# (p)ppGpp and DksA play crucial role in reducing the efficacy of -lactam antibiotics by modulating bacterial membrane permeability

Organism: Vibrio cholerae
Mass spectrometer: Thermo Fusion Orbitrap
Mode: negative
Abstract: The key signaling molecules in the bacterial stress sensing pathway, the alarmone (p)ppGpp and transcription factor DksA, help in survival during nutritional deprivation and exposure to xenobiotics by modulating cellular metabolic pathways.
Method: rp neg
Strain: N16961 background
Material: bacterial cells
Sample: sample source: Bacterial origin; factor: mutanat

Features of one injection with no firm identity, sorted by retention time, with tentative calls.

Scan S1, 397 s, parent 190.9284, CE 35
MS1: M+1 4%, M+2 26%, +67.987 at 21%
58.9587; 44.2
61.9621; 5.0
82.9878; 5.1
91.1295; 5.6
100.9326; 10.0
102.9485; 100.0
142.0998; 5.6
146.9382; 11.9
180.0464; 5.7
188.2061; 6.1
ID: Reads as inorganic or metal-containing ion.

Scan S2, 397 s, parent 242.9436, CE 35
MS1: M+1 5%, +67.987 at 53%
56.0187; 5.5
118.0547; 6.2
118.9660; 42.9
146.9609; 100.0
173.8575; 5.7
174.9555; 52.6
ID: Reads as inorganic or metal-containing ion. This scan alone may not settle the call.

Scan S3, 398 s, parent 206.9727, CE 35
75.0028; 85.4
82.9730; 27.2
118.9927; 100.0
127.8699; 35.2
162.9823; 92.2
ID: Reads as inorganic or metal-containing ion. This scan alone may not settle the call.

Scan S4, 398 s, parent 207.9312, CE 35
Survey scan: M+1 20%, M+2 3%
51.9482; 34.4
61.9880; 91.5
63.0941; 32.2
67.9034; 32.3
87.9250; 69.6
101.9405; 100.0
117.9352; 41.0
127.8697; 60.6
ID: Reads as inorganic or metal-containing ion.

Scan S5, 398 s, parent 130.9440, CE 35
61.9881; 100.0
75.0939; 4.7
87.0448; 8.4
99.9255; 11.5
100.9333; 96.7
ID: Reads as inorganic or metal-containing ion. The spectrum may be mixed.

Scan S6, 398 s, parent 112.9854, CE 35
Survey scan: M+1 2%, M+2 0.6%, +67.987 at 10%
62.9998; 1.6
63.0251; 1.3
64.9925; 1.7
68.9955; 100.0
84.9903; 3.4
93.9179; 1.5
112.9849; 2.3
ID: Tentative composition C2F3O2-. Likely class: Carboxylic acids and derivatives.
Ranked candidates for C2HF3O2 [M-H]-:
  Trifluoroacetic acid, O=C(O)C(F)(F)F: 0.50
  other: 0.50
Peak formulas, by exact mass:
  m/z 68.9955 CF3-
  m/z 112.9849 C2F3O2- (precursor)

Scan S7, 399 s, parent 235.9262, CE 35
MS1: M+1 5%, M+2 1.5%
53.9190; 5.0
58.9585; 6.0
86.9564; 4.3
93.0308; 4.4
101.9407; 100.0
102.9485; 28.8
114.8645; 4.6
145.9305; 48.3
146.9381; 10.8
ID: Reads as inorganic or metal-containing ion.

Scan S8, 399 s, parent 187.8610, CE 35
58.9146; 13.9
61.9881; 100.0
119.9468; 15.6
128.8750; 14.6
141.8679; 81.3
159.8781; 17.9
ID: Reads as inorganic or metal-containing ion.

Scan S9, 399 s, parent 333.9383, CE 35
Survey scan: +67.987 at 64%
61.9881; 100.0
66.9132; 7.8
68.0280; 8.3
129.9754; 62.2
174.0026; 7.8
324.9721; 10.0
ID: Reads as salt cluster ion (C4NO7F6Na2-).

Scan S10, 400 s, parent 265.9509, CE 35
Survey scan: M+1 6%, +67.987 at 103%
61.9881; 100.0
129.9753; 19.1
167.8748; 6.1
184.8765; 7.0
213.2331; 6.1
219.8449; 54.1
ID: Reads as salt cluster ion (C3H3NO9Na3-).

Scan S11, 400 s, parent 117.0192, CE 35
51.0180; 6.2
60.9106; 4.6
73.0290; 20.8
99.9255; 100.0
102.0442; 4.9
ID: The ion is C4H5O4-. Much of the strong signal is not assigned to this ion. The spectrum may be mixed.

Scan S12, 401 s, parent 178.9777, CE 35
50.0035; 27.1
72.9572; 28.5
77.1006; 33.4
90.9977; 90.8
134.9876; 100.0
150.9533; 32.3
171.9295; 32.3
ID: Reads as inorganic or metal-containing ion. This scan alone may not settle the call.

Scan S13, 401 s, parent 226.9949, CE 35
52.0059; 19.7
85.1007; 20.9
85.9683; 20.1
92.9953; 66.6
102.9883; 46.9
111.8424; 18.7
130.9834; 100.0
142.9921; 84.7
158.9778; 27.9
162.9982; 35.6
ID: Tentative composition C5H2F7O2-. This spectrum alone may not be enough to confirm it. Much of the strong signal is not assigned to this ion. The spectrum may be mixed.

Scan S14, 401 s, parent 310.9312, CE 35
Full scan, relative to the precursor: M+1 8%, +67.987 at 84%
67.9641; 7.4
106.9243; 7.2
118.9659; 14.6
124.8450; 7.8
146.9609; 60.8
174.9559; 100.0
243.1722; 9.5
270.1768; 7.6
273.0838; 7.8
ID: Reads as inorganic or metal-containing ion.

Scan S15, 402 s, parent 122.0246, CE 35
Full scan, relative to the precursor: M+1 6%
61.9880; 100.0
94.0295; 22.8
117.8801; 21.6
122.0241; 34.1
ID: Tentative composition C6H4NO2-. This scan alone may not settle the call. Much of the strong signal is not assigned to this ion.

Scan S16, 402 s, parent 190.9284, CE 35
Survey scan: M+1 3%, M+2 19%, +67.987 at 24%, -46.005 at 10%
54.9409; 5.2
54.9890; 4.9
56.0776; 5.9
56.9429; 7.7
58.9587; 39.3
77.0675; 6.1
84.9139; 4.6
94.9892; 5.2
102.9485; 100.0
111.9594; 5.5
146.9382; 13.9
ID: Reads as inorganic or metal-containing ion.
